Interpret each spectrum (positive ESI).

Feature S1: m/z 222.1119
91.056 [12]  117.068 [15]  119.073 [46][C8H9N+•]  121.024 [11]  130.064 [11][C9H8N+ (loss of C3H8O3)]
136.932 [21]  143.073 [25][C10H9N+•]  158.097 [100][C11H12N+ (loss of CH2O2 + H2O)]  176.107 [61][C11H14NO+ (loss of CH2O2)]  179.997 [12]
Call: Likely formula C12H15NO3 ([M+H]+, ion C12H16NO3+). (p = 0.89). It comes off at 96 s.

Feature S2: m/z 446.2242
84.080 [21][C5H10N+]  86.059 [100][C4H8NO+]  86.096 [13][C5H12N+]  129.101 [9][C6H13N2O+]  143.081 [24][C6H11N2O2+]
143.120 [34]  145.058 [21]  171.076 [78][C7H11N2O3+]  276.118 [31][C10H18N3O6+]  288.987 [8]
Call: Likely formula C18H31N5O8 ([M+H]+, ion C18H32N5O8+). This scan alone may not settle the call. (p = 0.82). It comes off at 98 s.

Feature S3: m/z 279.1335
84.080 [11][C5H10N+]  91.054 [15][C7H7+]  100.985 [9]  116.071 [38][C5H10NO2+]  129.102 [11][C6H13N2O+]
136.076 [100][C8H10NO+]  140.070 [10][C7H10NO2+]  149.025 [8]  188.924 [10]  213.923 [8]
Call: Best ion formula, uncertain: C14H19N2O4+. (p = 0.63). It comes off at 99 s.

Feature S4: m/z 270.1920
84.080 [24][C5H10N+]  86.097 [27][C5H12N+]  98.060 [33][C5H8NO+]  110.070 [22][C5H8N3+]  155.078 [12]
166.122 [19][C10H16NO+]  183.150 [45]  211.144 [100][C11H19N2O2+ (loss of CH5N3)]  253.166 [20][C12H21N4O2+ (loss of NH3)]  270.194 [30][C12H24N5O2+ (precursor)]
Call: Best ion formula, uncertain: C12H24N5O2+. (p = 0.61). It comes off at 99 s.
Candidates for C12H23N5O2 [M+H]+, with the chance of each: cyclo(L-Leu-Arg), CC(C)CC1NC(=O)C(CCCNC(=N)N)NC1=O: 0.40; CCC(C)C1NC(=O)C(CCCNC(=N)N)NC1=O (in silico): 0.03; none of these: 0.57

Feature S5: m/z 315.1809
84.082 [29]  86.098 [15]  113.035 [18][C4H5N2O2+]  130.064 [100][C9H8N+]  132.081 [14][C9H10N+]
169.100 [16][C13H13+]  170.061 [22]  186.119 [13]  197.178 [12]  298.149 [12]
Call: Best ion formula, uncertain: C17H23N4O2+. (p = 0.52). It comes off at 102 s.

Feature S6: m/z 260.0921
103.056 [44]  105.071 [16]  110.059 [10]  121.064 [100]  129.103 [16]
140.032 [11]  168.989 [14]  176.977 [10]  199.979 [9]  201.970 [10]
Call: Best ion formula, uncertain: C14H14NO4+. It comes off at 109 s.

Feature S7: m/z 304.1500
84.082 [60]  85.084 [19]  86.096 [87][C5H12N+]  110.071 [37][C5H8N3+]  120.084 [21]
128.035 [33]  132.102 [70][C6H14NO2+]  143.117 [100][C7H15N2O+]  145.058 [20]  189.123 [24][C8H17N2O3+]
Call: Best ion formula, uncertain: C12H22N3O6+. (p = 0.87). It comes off at 111 s.
Candidates for C12H21N3O6 [M+H]+, with the chance of each: Asp-Gly-Ile, CCC(C)C(NC(=O)CNC(=O)C(N)CC(=O)O)C(=O)O: 0.16; Asp-Gly-Leu, CC(C)CC(NC(=O)CNC(=O)C(N)CC(=O)O)C(=O)O: 0.15; Gly-Asp-Ile, CCC(C)C(NC(=O)C(CC(=O)O)NC(=O)CN)C(=O)O: 0.08; Gly-Ile-Asp, CCC(C)C(NC(=O)CN)C(=O)NC(CC(=O)O)C(=O)O: 0.03; none of these: 0.58

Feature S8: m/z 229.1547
84.081 [17][C5H10N+]  86.096 [100][C5H12N+]  87.100 [17]  95.061 [15][C5H7N2+]  96.046 [10]
116.070 [44][C5H10NO2+]  118.942 [24]  127.089 [14]  148.108 [15]  186.958 [10]
Call: Likely formula C11H20N2O3 ([M+H]+, ion C11H21N2O3+). Likely class: Carboxylic acids and derivatives. (p = 0.78). It comes off at 112 s.

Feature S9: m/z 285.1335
83.062 [9]  84.078 [9]  110.071 [100][C5H8N3+]  111.072 [12]  120.079 [10]
129.098 [11]  212.115 [16]  236.096 [9]  257.137 [13]  285.131 [23][C15H17N4O2+ (precursor)]
Call: Best ion formula, uncertain: C15H17N4O2+. This scan alone may not settle the call. (p = 0.74). It comes off at 112 s.
Candidates for C15H16N4O2 [M+H]+, with the chance of each: CYCLO(-HIS-PHE), O=C1NC(Cc2cnc[nH]2)C(=O)NC1Cc1ccccc1: 0.22; none of these: 0.78

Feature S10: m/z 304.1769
91.055 [11]  98.059 [19][C5H8NO+]  120.081 [15][C8H10N+]  172.112 [7][C12H14N+]  175.086 [17][C10H11N2O+]
200.106 [18][C13H14NO+]  217.133 [51][C13H17N2O+ (loss of C2H5N3O)]  245.129 [100][C14H17N2O2+ (loss of CH5N3)]  246.132 [13]  304.177 [15][C15H22N5O2+ (precursor)]
Call: Likely N=C(N)NCCCC1NC(=O)C(Cc2ccccc2)NC1=O or a close isomer (C15H21N5O2, [M+H]+). Likely class: Carboxylic acids and derivatives. (p = 0.73). It comes off at 123 s.
Candidates for C15H21N5O2 [M+H]+, with the chance of each: N=C(N)NCCCC1NC(=O)C(Cc2ccccc2)NC1=O: 0.73; none of these: 0.27

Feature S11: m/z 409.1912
129.102 [19][C6H13N2O+]  146.031 [11]  146.056 [12]  184.078 [10]  188.070 [100][C11H10NO2+]
235.119 [13][C13H17NO3+•]  245.113 [13]  310.021 [14]  315.939 [11]  367.157 [10]
Call: Best ion formula, uncertain: C22H30KN2O3+. This scan alone may not settle the call. (p = 0.71). It comes off at 126 s.

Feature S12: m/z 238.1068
84.081 [6][C5H10N+]  103.053 [10]  105.069 [18][C8H9+]  130.065 [7][C9H8N+]  131.048 [7]
132.080 [100][C9H10N+]  133.082 [15]  135.079 [11][C9H11O+]  192.101 [24][C11H14NO2+ (loss of CH2O2)]  193.106 [6]
Call: [M+H]+ of C12H15NO4; a weak lead is 2-[(2-methoxyacetyl)amino]-3-phenylpropanoic acid, COCC(=O)NC(Cc1ccccc1)C(=O)O or something close to it. (p = 0.51). It comes off at 128 s.
Candidates for C12H15NO4 [M+H]+, with the chance of each: 2-[(2-methoxyacetyl)amino]-3-phenylpropanoic acid, COCC(=O)NC(Cc1ccccc1)C(=O)O: 0.34; N-lactoyl-phenylalanine, CC(O)C(=O)NC(Cc1ccccc1)C(=O)O: 0.05; none of these: 0.61

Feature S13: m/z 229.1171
84.044 [100][C4H6NO+]  84.081 [14][C5H10N+]  85.040 [9][C3H5N2O+]  86.096 [84][C5H12N+]  116.069 [50]
117.076 [11]  118.085 [9][C5H12NO2+]  141.105 [7]  163.937 [8]  183.110 [10]
Call: The ion is C10H17N2O4+. Likely class: Carboxylic acids and derivatives. This scan alone may not settle the call. (p = 0.97). It comes off at 134 s.
Candidates for C10H16N2O4 [M+H]+, with the chance of each: 3-(3,6-dioxo-5-propan-2-ylpiperazin-2-yl)propanoic acid, CC(C)C1NC(=O)C(CCC(=O)O)NC1=O: 0.17; Pyroglutamylvaline, CC(C)C(NC(=O)C1CCC(=O)N1)C(=O)O: 0.12; none of these: 0.71

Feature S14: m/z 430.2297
84.080 [33][C5H10N+]  86.060 [92][C4H8NO+]  86.096 [61][C5H12N+]  110.071 [33][C5H8N3+]  127.087 [26][C6H11N2O+]
129.101 [56][C6H13N2O+]  143.080 [45]  143.117 [35][C7H15N2O+]  171.076 [66][C7H11N2O3+]  260.124 [100][C10H18N3O5+]
Call: Best ion formula, uncertain: C18H32N5O7+. (p = 0.58). It comes off at 139 s.

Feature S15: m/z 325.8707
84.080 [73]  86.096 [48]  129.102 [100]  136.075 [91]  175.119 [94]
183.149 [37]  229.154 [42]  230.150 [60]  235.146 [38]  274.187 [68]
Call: Small ions: 86.096 C5H12N+, 84.080 C5H10N+. No formula scored well. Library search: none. It comes off at 142 s.

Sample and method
Organism or sample type: Cutibacterium acnes
MS platform: maXis
Preparation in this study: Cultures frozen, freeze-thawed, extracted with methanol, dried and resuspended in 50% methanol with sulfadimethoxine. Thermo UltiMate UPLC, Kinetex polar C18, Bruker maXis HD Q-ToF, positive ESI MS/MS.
This injection: material: bacterial culture; time: 72 h anaerobic incubation; extract: methanol; strain: Propionibacterium acnes HL030PA2; medium: fecal culture medium with bile salts; method: polar C18 reverse phase, positive ESI, maXis Q-ToF
Title: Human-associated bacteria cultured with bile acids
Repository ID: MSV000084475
